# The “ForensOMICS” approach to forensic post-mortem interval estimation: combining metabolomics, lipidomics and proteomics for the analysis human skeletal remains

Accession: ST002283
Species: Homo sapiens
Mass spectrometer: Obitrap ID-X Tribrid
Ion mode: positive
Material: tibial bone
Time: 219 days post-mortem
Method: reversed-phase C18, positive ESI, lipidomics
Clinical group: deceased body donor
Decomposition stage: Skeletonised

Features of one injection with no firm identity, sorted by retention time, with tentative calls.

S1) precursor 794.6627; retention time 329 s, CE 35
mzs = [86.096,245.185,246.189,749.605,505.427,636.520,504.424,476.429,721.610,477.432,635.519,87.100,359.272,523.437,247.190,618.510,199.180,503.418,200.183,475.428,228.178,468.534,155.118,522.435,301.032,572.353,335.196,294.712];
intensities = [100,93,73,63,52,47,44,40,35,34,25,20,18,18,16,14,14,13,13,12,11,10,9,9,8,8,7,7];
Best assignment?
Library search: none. No formula scored well. Mass differences fit C2H7N to 749.605. Low-mass fragments fit 155.118 C8H15N2O+, 86.096 C5H12N+.

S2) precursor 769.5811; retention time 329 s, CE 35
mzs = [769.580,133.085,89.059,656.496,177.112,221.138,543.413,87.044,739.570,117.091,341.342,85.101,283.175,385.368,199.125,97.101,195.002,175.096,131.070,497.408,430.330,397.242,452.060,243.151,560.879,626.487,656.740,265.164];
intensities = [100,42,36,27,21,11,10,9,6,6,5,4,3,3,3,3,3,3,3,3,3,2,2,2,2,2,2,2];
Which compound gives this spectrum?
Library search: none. No formula scored well. Low-mass fragments fit 131.070 C6H11O3+, 117.091 C6H13O2+, 97.101 C7H13+, 89.059 C4H9O2+, 87.044 C4H7O2+, 85.101 C6H13+. The spectrum may be mixed.

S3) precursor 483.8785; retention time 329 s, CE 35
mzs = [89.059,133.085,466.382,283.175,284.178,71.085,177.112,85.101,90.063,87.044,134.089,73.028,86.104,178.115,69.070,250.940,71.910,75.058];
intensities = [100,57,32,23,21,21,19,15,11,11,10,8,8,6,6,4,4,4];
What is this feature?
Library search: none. No formula scored well. Low-mass fragments fit 89.059 C4H9O2+, 87.044 C4H7O2+, 85.101 C6H13+, 73.028 C3H5O2+, 71.085 C5H11+, 69.070 C5H9+. The spectrum may be mixed.

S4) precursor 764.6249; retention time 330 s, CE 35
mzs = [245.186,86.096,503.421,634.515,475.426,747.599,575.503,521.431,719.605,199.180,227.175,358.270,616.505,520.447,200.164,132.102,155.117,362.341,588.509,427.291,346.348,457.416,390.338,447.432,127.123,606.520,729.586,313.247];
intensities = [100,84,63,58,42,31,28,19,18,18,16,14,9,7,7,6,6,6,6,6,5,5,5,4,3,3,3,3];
label = ["C12H25N2O3+","C5H12N+","C31H55N2O3+","","C30H55N2O2+","C43H79N4O6+ loss of NH3","C37H67O4+","C31H57N2O4+","C42H79N4O5+ loss of CH3NO","C11H23N2O+","C12H23N2O2+","C18H36N3O4+","","","C11H22NO2+","C6H14NO2+","C8H15N2O+","C24H44NO+","C36H66N3O3+","C21H39N4O5+","","","","","","","",""]
Which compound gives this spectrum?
Best ion formula, uncertain: C43H82N5O6+.

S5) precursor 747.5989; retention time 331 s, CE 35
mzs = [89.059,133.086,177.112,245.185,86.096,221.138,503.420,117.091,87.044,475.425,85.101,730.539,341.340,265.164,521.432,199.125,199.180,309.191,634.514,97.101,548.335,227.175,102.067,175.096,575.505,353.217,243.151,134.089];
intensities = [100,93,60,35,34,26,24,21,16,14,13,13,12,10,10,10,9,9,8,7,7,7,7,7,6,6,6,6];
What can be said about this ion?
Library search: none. No formula scored well. Low-mass fragments fit 117.091 C6H13O2+, 97.101 C7H13+, 89.059 C4H9O2+, 87.044 C4H7O2+, 86.096 C5H12N+, 85.101 C6H13+. The spectrum may be mixed.

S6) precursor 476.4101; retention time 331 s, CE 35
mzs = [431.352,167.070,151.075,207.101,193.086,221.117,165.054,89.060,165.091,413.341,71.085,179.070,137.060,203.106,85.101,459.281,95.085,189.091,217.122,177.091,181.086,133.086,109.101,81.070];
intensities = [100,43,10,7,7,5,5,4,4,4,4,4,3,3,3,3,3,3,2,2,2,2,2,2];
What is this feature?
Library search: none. Candidate ion formulas, none certain: C30H54NO3+ (97% of fragment height). Top candidate: [M+H]+ of C30H53NO3. If C30H54NO3+: assigned ions: 431.352 C28H47O3+, 221.117 C13H17O3+, 207.101 C12H15O3+, 193.086 C11H13O3+, 167.070 C9H11O3+, 165.091 C10H13O2+, 165.054 C9H9O3+, 151.075 C9H11O2+. Mass differences fit C2H7N to 431.352.

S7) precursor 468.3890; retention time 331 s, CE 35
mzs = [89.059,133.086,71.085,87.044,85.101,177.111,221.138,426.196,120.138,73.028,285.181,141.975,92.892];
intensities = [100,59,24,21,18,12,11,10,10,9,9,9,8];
label = ["","","C5H11+","C4H7O2+","C6H13+","","","","","C3H5O2+","","",""]
Annotation?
Ion C24H54NO7+, likely [M+NH4]+ of C24H50O7; structure open. Likely class: Organooxygen compounds. This scan alone may not settle the call.
Candidates for C24H50O7 [M+NH4]+, with the chance of each: 10% Hexaethylene glycol monododecyl ether, CCCCCCCCCCCCOCCOCCOCCOCCOCCOCCO | 7% CCCCCCCCCCC(C)OCCOCCOCCOCCOCCOCCO (in silico) | 3% CC(C)CC(C)CC(CC(C)C)OCCOCCOCCOCCOCCOCCO | 80% none of these

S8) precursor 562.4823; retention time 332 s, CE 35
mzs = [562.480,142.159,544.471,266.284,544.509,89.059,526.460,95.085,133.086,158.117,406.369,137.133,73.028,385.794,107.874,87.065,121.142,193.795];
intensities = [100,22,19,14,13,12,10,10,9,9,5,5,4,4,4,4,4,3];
label = ["precursor","C9H20N+","C35H62NO3+ loss of H2O","C18H36N+","","","C35H60NO2+ loss of 2 H2O","C7H11+","","C8H16NO2+","","C10H17+","C3H5O2+","","","","",""]
Identity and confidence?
Ion C35H64NO4+, likely [M+H]+ of C35H63NO4; structure open. The spectrum may be mixed.

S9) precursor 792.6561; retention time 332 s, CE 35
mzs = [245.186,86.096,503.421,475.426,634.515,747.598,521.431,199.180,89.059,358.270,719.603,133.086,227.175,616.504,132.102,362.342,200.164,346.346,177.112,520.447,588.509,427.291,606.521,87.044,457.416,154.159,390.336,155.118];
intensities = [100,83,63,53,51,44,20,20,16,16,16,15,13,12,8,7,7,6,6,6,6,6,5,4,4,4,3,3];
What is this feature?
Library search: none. No formula scored well. Mass differences fit C2H7N to 747.598. Low-mass fragments fit 132.102 C6H14NO2+, 89.059 C4H9O2+, 86.096 C5H12N+. The spectrum may be mixed.

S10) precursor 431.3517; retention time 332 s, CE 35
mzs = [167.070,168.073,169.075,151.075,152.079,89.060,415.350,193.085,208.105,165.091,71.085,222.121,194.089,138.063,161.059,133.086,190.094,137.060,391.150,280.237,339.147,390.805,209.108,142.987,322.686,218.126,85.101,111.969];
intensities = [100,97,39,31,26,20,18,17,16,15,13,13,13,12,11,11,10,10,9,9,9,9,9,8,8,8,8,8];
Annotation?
Ion formula C28H47O3+; adduct and structure open. This scan alone may not settle the call. Much of the strong signal is not assigned to this ion.

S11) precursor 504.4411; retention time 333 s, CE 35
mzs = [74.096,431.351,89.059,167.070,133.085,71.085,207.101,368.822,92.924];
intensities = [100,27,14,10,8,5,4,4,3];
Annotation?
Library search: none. Candidate ion formulas, none certain: C32H58NO3+ (89% of fragment height). If C32H58NO3+: fragment formulas: 431.351 C28H47O3+, 167.070 C9H11O3+, 74.096 C4H12N+, 71.085 C5H11+.

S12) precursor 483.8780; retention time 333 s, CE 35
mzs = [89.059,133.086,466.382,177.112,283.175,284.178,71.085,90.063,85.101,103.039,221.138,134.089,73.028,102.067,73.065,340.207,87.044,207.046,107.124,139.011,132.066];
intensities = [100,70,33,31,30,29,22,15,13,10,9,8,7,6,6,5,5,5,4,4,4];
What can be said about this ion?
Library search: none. No formula scored well. Low-mass fragments fit 103.039 C4H7O3+, 89.059 C4H9O2+, 85.101 C6H13+, 73.065 C4H9O+, 73.028 C3H5O2+, 71.085 C5H11+. The spectrum may be mixed.

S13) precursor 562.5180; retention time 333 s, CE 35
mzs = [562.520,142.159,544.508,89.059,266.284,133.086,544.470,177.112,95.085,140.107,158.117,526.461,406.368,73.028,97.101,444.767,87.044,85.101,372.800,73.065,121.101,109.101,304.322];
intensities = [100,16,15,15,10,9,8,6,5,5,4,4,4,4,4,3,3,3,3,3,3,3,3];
label = ["precursor","C9H20N+","C36H66NO2+ loss of H2O","","C18H36N+","","","","C7H11+","C8H14NO+","C8H16NO2+","","C26H48NO2+","C3H5O2+","C7H13+","","C4H7O2+","C6H13+","","C4H9O+","C9H13+","C8H13+",""]
Annotation?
A weak lead: Cer 36:3;O2, C36H67NO3, [M+H]+. The spectrum may be mixed.

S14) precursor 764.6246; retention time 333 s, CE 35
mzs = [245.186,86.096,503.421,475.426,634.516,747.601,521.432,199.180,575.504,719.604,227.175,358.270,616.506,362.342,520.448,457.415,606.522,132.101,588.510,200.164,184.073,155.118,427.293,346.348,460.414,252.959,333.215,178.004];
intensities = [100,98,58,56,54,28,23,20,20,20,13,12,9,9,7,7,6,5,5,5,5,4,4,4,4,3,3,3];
label = ["C12H25N2O3+","C5H12N+","C31H55N2O3+","C30H55N2O2+","","","","C11H23N2O+","C37H67O4+","C42H79N4O5+ loss of CH3NO","C12H23N2O2+","C18H36N3O4+","","C24H44NO+","","C30H53N2O+","C41H68NO2+","C6H14NO2+","","C11H22NO2+","","C8H15N2O+","","","","","",""]
Best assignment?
Best ion formula, uncertain: C43H82N5O6+.

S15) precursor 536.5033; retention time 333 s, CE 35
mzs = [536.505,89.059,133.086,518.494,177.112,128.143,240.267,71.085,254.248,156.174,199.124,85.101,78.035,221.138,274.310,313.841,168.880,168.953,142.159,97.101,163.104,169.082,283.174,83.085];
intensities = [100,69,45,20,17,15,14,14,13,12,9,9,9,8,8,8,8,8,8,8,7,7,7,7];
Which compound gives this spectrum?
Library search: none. No formula scored well. Low-mass fragments fit 156.174 C10H22N+, 142.159 C9H20N+, 128.143 C8H18N+, 97.101 C7H13+, 89.059 C4H9O2+, 85.101 C6H13+, 83.085 C6H11+, 71.085 C5H11+. The spectrum may be mixed.

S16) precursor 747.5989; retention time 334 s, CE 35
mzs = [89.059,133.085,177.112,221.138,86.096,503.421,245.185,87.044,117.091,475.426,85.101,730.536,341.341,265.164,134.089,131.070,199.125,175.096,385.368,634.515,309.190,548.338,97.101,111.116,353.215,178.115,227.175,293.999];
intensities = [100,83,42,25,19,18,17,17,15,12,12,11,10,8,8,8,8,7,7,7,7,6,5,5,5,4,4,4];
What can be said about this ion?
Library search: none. No formula scored well. Low-mass fragments fit 131.070 C6H11O3+, 117.091 C6H13O2+, 89.059 C4H9O2+, 87.044 C4H7O2+, 86.096 C5H12N+, 85.101 C6H13+. The spectrum may be mixed.

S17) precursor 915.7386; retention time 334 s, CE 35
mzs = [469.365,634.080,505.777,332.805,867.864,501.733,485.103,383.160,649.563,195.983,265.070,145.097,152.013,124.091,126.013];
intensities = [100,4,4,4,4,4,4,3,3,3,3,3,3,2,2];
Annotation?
Best ion formula, uncertain: C58H100NaO6+.

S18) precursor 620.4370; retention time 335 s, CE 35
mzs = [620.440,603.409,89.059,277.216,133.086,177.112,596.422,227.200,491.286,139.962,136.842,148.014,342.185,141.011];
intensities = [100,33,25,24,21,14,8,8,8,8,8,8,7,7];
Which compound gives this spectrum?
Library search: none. No formula scored well. Mass differences fit NH3 to 603.409. Low-mass fragments fit 89.059 C4H9O2+.

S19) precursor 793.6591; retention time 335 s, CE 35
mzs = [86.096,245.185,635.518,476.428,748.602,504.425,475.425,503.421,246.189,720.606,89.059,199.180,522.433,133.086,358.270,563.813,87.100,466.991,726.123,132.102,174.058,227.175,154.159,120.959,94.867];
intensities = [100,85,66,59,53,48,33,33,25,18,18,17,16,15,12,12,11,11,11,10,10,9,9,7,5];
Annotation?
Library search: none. No formula scored well. Mass differences fit C2H7N to 748.602. Low-mass fragments fit 154.159 C10H20N+, 132.102 C6H14NO2+, 89.059 C4H9O2+, 86.096 C5H12N+.
